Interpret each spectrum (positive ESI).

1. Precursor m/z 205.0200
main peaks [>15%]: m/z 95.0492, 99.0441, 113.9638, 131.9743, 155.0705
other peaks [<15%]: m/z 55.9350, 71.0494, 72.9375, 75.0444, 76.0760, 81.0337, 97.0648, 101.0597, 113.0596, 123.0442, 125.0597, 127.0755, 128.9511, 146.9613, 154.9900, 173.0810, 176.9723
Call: Reads as iron adduct ion (FeC4H13N4S+). Estimated probability 0.58. RT = 5.7 min

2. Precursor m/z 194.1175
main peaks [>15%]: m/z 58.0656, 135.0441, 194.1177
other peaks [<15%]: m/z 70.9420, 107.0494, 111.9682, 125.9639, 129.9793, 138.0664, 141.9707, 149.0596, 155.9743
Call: Ion formula probably C11H16NO2+. The call may need more than this one scan. Estimated probability 0.84. RT = 5.7 min.
Annotated peaks: 58.0656 C3H8N+; 135.0441 C8H7O2+ loss of C3H9N; 194.1177 precursor
Candidates for C11H16NO2 [M]+, with the chance of each: (4-carboxyphenyl)methyl-trimethylazanium, C[N+](C)(C)Cc1ccc(C(=O)O)cc1, p=41%; (3-carboxyphenyl)methyl-trimethylazanium, C[N+](C)(C)Cc1cccc(C(=O)O)c1, p=4%; something else, p=55%

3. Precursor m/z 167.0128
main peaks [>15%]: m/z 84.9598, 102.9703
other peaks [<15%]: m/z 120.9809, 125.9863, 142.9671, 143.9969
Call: Likely inorganic or metal-containing ion. Estimated probability 0.80. RT = 5.7 min

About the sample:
Sample origin: Homo sapiens
Mass spectrometer: Q Exactive
Preparation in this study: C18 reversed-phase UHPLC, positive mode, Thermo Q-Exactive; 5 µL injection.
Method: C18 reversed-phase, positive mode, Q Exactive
Time: waking
Dataset: SEED - - part 1 Jan 2018
